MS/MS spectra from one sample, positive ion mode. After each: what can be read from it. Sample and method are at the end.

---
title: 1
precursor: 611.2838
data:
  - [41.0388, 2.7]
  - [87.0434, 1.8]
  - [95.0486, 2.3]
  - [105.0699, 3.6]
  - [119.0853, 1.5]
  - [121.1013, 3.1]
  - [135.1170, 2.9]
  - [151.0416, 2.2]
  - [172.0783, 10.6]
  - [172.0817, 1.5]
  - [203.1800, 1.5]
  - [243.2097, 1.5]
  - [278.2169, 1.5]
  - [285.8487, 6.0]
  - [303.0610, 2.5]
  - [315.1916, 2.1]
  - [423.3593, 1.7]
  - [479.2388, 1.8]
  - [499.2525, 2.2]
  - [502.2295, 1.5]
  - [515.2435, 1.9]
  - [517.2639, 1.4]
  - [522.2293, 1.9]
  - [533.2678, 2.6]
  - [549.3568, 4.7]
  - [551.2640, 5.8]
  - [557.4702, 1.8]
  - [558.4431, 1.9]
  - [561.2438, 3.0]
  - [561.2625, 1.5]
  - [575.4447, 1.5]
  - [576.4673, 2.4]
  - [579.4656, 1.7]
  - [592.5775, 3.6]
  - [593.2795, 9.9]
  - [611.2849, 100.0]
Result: Losses from the precursor: C2H4O2 to 551.2640. By mass alone: 135.1170 C10H15+, 121.1013 C9H13+, 119.0853 C9H11+, 105.0699 C8H9+, 41.0388 C3H5+. No confident formula. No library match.

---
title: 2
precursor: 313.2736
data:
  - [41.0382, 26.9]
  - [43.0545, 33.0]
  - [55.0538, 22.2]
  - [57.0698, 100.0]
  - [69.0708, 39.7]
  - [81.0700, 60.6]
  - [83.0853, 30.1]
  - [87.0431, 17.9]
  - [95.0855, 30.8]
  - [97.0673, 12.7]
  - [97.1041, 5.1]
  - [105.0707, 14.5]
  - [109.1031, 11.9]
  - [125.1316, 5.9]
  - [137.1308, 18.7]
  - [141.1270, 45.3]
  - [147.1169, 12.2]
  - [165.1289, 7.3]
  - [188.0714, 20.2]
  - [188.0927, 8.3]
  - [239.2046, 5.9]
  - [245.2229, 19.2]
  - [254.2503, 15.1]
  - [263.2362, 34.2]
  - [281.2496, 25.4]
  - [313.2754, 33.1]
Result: Likely formula C19H36O3 ([M+H]+, ion C19H37O3+).
Fragment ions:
- 313.2754 C19H37O3+ (precursor)
- 263.2362 C18H31O+ loss of CH6O2
- 147.1169 C11H15+
- 141.1270 C9H17O+
- 125.1316 C9H17+
- 105.0707 C8H9+
- 95.0855 C7H11+
- 83.0853 C6H11+
- 81.0700 C6H9+
- 69.0708 C5H9+
- 57.0698 C4H9+
- 55.0538 C4H7+
- 43.0545 C3H7+
- 41.0382 C3H5+

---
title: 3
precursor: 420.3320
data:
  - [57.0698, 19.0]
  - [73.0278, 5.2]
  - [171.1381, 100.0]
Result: Likely Triethylene glycol bis(2-ethylhexanoate), CCCCC(CC)C(=O)OCCOCCOCCOC(=O)C(CC)CCCC (C22H42O6, [M+NH4]+).
Fragment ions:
- 171.1381 C10H19O2+
- 73.0278 C3H5O2+
- 57.0698 C4H9+
Possible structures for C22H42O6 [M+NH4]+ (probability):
- Triethylene glycol bis(2-ethylhexanoate), CCCCC(CC)C(=O)OCCOCCOCCOC(=O)C(CC)CCCC (0.76)
- not listed (0.24)

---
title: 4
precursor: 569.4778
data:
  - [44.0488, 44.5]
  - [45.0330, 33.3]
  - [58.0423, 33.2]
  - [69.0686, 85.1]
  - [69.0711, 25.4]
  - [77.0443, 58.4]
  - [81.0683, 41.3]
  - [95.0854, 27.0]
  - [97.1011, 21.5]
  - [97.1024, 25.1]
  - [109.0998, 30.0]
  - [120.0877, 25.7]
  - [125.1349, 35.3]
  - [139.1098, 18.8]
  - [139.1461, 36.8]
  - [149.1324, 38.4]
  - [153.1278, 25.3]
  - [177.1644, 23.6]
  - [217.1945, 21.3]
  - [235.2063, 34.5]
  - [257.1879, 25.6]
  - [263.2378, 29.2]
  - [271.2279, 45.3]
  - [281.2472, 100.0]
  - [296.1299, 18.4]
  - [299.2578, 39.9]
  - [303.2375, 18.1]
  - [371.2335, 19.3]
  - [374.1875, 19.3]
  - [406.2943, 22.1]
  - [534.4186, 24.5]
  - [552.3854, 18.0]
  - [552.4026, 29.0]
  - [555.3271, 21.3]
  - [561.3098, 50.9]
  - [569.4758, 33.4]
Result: Tentative composition C34H65O6+.

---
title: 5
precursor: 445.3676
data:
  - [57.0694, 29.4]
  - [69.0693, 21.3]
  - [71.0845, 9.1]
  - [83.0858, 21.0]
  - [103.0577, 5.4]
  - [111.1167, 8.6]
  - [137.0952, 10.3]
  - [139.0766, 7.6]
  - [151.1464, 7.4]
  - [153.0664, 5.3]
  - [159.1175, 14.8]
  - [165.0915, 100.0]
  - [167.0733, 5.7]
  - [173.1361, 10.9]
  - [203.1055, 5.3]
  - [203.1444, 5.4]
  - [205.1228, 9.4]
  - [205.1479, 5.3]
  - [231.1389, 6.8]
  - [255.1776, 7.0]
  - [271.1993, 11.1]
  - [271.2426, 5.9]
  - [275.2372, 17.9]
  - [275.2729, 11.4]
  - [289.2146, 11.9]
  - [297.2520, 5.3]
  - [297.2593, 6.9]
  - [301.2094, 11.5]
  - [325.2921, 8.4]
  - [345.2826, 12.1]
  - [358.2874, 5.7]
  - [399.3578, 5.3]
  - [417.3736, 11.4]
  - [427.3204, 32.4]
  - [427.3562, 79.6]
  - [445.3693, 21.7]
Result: Likely formula C29H48O3 ([M+H]+, ion C29H49O3+). Likely class: Prenol lipids.
Fragment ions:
- 445.3693 C29H49O3+ (precursor)
- 427.3562 C29H47O2+ loss of H2O
- 417.3736 C28H49O2+ loss of CO
- 275.2729 C20H35+
- 275.2372 C19H31O+
- 271.2426 C20H31+
- 231.1389 C15H19O2+
- 205.1228 C13H17O2+
- 165.0915 C10H13O2+
- 159.1175 C12H15+
- 137.0952 C9H13O+
- 111.1167 C8H15+
- 83.0858 C6H11+
- 69.0693 C5H9+
- 57.0694 C4H9+

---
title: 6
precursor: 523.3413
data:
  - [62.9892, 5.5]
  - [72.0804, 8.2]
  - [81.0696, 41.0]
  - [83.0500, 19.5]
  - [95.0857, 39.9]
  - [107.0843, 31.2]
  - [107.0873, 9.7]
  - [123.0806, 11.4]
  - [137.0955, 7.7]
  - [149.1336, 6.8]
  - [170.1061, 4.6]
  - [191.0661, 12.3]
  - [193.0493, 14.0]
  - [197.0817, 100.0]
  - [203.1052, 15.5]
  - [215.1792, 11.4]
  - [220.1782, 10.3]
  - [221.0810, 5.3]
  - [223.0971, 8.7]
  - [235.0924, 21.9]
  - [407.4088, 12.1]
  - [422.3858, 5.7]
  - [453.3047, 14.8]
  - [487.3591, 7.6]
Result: By mass alone: 123.0806 C8H11O+, 95.0857 C7H11+, 81.0696 C6H9+, 72.0804 C4H10N+. No confident formula. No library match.

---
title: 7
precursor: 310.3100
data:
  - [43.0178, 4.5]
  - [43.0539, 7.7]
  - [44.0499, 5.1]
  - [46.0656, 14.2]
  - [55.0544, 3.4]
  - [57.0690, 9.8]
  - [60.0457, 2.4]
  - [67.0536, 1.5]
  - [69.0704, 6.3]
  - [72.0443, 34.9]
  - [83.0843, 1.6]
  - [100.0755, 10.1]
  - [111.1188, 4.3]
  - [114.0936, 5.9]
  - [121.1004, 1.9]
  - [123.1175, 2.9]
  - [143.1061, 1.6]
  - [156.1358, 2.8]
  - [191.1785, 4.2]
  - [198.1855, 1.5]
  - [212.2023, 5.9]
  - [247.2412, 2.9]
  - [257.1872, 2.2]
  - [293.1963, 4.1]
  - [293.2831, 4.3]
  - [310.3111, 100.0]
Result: Tentatively the lipid FA 18:1 amide of dimethylamine (C20H39NO, [M+H]+).
Fragment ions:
- 310.3111 C20H40NO+ (precursor)
- 293.2831 C20H37O+ loss of NH3
- 247.2412 C18H31+ loss of C2H9NO
- 198.1855 C12H24NO+
- 123.1175 C9H15+
- 121.1004 C9H13+
- 100.0755 C5H10NO+
- 72.0443 C3H6NO+
- 69.0704 C5H9+
- 67.0536 C5H7+
- 57.0690 C4H9+
- 55.0544 C4H7+
- 46.0656 C2H8N+
- 44.0499 C2H6N+
- 43.0539 C3H7+
- 43.0178 C2H3O+

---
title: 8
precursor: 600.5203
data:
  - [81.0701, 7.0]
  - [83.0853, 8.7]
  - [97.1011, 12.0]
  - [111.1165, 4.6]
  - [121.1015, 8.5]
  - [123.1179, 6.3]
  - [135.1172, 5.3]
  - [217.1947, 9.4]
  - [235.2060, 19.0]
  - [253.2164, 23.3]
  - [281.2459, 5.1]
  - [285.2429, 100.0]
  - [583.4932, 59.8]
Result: Tentative composition C35H70NO6+.
Fragment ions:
- 583.4932 C35H67O6+ loss of NH3
- 285.2429 C17H33O3+
- 253.2164 C16H29O2+
- 235.2060 C16H27O+
- 217.1947 C16H25+
- 135.1172 C10H15+
- 121.1015 C9H13+
- 111.1165 C8H15+
- 97.1011 C7H13+
- 83.0853 C6H11+
- 81.0701 C6H9+

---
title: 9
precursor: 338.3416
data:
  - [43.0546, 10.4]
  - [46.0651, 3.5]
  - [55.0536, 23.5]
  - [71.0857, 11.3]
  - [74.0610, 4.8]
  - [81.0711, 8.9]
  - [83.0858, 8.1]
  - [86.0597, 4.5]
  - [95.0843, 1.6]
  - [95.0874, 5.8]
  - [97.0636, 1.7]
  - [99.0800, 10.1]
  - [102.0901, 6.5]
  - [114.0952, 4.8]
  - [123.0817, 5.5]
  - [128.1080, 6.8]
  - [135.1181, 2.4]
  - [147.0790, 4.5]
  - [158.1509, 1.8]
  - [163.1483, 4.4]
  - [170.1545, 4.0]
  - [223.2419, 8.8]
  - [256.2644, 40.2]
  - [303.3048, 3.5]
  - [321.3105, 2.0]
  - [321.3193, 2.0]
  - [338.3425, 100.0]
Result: Likely formula C22H43NO ([M+H]+, ion C22H44NO+).
Fragment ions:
- 338.3425 C22H44NO+ (precursor)
- 303.3048 C22H39+ loss of H2O + NH3
- 256.2644 C16H34NO+ loss of C6H10
- 223.2419 C16H31+
- 170.1545 C10H20NO+
- 163.1483 C12H19+
- 128.1080 C7H14NO+
- 99.0800 C6H11O+
- 86.0597 C4H8NO+
- 83.0858 C6H11+
- 74.0610 C3H8NO+
- 71.0857 C5H11+
- 55.0536 C4H7+
- 46.0651 C2H8N+
- 43.0546 C3H7+

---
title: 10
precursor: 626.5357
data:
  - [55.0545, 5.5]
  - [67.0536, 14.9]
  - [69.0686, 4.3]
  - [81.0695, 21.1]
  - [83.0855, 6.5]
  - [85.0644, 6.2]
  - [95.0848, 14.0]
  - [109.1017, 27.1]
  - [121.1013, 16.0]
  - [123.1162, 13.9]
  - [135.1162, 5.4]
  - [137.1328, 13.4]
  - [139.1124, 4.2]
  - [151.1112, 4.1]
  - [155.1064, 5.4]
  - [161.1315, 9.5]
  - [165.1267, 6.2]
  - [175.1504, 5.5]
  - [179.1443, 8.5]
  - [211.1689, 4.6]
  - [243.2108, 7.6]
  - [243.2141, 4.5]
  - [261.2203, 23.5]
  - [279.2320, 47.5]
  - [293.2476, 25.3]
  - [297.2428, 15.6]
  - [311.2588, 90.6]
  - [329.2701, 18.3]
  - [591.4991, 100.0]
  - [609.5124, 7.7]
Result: Tentative composition C37H72NO6+.
Fragment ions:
- 591.4991 C37H67O5+ loss of H2O + NH3
- 311.2588 C19H35O3+
- 297.2428 C18H33O3+
- 293.2476 C19H33O2+
- 279.2320 C18H31O2+
- 243.2108 C18H27+
- 211.1689 C13H23O2+
- 165.1267 C11H17O+
- 155.1064 C9H15O2+
- 151.1112 C10H15O+
- 139.1124 C9H15O+
- 137.1328 C10H17+
- 135.1162 C10H15+
- 123.1162 C9H15+
- 121.1013 C9H13+
- 109.1017 C8H13+
- 95.0848 C7H11+
- 85.0644 C5H9O+
- 83.0855 C6H11+
- 81.0695 C6H9+
- 67.0536 C5H7+
- 55.0545 C4H7+
